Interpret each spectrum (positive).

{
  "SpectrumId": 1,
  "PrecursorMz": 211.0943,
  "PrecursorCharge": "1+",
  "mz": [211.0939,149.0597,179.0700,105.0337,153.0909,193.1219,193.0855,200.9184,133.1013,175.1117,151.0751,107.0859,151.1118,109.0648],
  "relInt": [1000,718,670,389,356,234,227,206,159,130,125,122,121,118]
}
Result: No confident match or formula. RT 124 s.

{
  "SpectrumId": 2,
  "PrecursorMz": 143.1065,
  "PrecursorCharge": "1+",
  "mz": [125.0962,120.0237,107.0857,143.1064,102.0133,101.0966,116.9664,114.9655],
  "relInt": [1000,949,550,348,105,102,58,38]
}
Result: Fragments with one fitting formula: 125.0962 C8H13O+, 101.0966 C6H13O+. RT 124 s.

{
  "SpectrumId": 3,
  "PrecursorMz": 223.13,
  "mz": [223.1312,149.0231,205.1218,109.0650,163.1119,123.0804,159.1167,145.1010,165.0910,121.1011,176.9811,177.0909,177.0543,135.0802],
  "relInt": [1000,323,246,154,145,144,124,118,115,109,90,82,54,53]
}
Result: Unassigned. RT 125 s.

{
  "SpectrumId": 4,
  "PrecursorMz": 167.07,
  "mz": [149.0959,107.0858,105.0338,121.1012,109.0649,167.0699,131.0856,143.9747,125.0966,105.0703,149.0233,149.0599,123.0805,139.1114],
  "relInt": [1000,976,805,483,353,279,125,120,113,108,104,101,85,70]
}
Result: Fragments with one fitting formula: 109.0649 C7H9O+, 107.0858 C8H11+, 105.0703 C8H9+. RT 125 s.

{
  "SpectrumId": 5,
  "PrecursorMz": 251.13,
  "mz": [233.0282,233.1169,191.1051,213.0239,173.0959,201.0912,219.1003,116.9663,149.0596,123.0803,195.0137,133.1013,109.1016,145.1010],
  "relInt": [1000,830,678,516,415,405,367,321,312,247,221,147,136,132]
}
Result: Fragments with one fitting formula: 145.1010 C11H13+, 133.1013 C10H13+, 109.1016 C8H13+. RT 127 s.

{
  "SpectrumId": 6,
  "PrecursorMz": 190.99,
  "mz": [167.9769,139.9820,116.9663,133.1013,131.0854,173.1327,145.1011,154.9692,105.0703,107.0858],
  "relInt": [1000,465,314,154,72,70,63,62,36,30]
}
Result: Likely inorganic or metal-containing ion. This scan alone may not settle the call. RT 127 s.

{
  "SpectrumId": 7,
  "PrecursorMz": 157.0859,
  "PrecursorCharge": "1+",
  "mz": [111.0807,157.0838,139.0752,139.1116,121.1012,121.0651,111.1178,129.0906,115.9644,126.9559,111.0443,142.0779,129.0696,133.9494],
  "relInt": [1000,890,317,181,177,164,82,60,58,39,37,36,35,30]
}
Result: Fragments with one fitting formula: 111.0807 C7H11O+. RT 127 s.

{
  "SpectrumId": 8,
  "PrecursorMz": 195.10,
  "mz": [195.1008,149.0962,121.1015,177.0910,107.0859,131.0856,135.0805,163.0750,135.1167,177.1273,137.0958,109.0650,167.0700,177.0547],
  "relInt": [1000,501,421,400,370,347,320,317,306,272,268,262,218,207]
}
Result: Fragments with one fitting formula: 149.0962 C10H13O+, 121.1015 C9H13+, 107.0859 C8H11+. RT 128 s.

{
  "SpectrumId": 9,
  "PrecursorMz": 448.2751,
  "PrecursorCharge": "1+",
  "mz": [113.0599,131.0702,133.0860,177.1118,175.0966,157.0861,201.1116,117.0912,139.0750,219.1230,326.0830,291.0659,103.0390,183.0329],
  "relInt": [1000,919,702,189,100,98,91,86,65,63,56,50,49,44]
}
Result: Fragments with one fitting formula: 133.0860 C6H13O3+, 131.0702 C6H11O3+, 113.0599 C6H9O2+. Commonly read as 133.0860 (polyethylene glycol unit), though other structures fit. RT 129 s.

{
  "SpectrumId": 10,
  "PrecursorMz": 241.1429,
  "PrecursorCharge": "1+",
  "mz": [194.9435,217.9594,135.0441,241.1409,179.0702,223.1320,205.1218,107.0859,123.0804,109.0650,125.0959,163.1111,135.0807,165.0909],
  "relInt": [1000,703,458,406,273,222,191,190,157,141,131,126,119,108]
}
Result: Fragments with one fitting formula: 123.0804 C8H11O+, 109.0650 C7H9O+, 107.0859 C8H11+. RT 129 s.

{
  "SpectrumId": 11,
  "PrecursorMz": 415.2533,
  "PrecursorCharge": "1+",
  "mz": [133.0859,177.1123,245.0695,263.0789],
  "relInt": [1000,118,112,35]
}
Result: Fragments with one fitting formula: 133.0859 C6H13O3+. Commonly read as 133.0859 (polyethylene glycol unit), though other structures fit. RT 129 s.

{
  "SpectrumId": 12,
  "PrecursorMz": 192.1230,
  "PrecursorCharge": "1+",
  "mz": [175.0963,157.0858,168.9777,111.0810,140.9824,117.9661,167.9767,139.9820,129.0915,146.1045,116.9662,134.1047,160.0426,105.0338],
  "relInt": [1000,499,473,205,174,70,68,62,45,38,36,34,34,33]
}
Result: Unknown. RT 130 s.

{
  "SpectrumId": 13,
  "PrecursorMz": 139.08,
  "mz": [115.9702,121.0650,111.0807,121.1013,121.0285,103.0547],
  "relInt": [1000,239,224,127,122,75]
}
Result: No annotation. RT 131 s.

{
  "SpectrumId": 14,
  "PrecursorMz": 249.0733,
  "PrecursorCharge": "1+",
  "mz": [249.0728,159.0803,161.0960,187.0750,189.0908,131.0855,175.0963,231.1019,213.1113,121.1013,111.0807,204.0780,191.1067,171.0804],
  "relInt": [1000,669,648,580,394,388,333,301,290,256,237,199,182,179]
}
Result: Fragments with one fitting formula: 121.1013 C9H13+, 111.0807 C7H11O+. RT 132 s.

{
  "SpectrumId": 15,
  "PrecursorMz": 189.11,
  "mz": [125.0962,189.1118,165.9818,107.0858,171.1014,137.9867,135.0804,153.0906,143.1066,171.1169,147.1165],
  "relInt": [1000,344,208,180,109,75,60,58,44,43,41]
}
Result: Fragments with one fitting formula: 171.1014 C9H15O3+. RT 132 s.

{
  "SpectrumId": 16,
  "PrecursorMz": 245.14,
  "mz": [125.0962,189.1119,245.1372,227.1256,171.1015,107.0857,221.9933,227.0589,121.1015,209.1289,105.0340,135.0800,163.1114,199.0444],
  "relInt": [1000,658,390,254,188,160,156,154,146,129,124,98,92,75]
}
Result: Fragments with one fitting formula: 171.1015 C9H15O3+, 125.0962 C8H13O+, 107.0857 C8H11+. RT 132 s.

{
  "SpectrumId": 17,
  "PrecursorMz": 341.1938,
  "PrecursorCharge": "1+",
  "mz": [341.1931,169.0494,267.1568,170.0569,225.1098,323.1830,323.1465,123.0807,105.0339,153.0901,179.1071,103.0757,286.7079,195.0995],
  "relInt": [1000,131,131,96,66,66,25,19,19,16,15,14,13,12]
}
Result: Fragments with one fitting formula: 123.0807 C8H11O+, 103.0757 C5H11O2+. RT 133 s.

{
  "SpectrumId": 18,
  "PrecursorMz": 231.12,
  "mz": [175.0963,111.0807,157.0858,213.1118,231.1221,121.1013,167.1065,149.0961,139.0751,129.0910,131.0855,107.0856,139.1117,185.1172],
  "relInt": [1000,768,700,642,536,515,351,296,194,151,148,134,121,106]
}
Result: Fragments with one fitting formula: 157.0858 C8H13O3+, 131.0855 C10H11+, 121.1013 C9H13+. RT 133 s.

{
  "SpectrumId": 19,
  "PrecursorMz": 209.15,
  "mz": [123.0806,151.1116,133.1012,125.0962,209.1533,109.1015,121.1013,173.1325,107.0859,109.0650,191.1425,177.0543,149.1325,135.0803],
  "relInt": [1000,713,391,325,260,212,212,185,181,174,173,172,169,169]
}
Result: Not annotated. RT 134 s.

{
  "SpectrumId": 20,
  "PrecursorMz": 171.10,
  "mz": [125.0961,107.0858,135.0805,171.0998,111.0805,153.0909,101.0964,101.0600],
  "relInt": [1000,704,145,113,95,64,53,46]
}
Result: Fragments with one fitting formula: 125.0961 C8H13O+, 111.0805 C7H11O+, 107.0858 C8H11+. RT 135 s.

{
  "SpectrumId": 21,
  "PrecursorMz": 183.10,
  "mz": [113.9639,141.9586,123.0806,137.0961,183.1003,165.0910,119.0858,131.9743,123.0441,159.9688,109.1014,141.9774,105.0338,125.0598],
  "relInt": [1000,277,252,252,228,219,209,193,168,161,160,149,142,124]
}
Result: Fragments with one fitting formula: 137.0961 C9H13O+, 123.0806 C8H11O+, 119.0858 C9H11+. RT 135 s.

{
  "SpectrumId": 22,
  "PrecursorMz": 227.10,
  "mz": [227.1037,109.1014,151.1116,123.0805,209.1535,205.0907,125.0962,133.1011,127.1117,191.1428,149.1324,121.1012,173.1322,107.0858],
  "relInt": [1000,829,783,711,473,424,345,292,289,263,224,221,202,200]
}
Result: Unassigned. RT 137 s.

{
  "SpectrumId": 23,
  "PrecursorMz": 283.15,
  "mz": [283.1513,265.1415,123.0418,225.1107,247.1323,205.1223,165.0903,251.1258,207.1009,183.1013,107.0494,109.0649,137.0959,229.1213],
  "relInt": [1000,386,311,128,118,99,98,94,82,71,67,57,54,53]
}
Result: Not annotated. RT 138 s.

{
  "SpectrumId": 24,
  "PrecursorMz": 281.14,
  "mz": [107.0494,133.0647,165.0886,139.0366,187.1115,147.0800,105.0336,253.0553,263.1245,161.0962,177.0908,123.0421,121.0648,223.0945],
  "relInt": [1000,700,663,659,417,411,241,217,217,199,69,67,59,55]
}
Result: Fragments with one fitting formula: 121.0648 C8H9O+, 107.0494 C7H7O+. RT 139 s.

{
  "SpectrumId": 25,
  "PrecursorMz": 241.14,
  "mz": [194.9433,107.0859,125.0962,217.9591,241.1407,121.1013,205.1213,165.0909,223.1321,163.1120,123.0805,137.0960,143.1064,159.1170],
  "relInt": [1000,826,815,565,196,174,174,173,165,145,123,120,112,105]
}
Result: Fragments with one fitting formula: 143.1064 C8H15O2+. RT 139 s.

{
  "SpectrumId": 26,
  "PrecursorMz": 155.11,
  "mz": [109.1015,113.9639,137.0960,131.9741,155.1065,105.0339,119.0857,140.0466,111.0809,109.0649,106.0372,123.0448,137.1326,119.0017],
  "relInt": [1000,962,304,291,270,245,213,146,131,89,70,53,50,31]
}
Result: Unassigned. RT 140 s.

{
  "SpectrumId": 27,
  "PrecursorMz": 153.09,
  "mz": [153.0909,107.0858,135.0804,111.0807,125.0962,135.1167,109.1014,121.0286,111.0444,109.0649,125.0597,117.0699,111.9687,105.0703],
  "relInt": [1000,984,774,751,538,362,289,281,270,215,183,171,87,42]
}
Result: Fragments with one fitting formula: 135.0804 C9H11O+, 111.0807 C7H11O+, 107.0858 C8H11+. RT 140 s.

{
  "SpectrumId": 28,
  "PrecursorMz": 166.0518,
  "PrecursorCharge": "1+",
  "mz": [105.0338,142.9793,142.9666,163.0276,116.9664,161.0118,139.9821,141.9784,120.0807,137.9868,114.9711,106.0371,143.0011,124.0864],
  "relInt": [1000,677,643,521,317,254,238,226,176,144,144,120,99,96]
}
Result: Reads as calcium adduct ion (CaC5H13NONa+). RT 141 s.

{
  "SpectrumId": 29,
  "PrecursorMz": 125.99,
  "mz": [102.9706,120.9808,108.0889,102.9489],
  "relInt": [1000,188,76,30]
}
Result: Likely inorganic or metal-containing ion. RT 141 s.

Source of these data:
The study covers: Homo sapiens, Felis catus
Acquired on: qExactive
Study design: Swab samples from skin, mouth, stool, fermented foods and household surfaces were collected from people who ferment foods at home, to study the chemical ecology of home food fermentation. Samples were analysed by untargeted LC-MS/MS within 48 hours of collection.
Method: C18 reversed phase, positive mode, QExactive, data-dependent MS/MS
Extract: 70% methanol swab extract
Project: Fermentation Festival Samples GNPS
Keywords: Fermentation
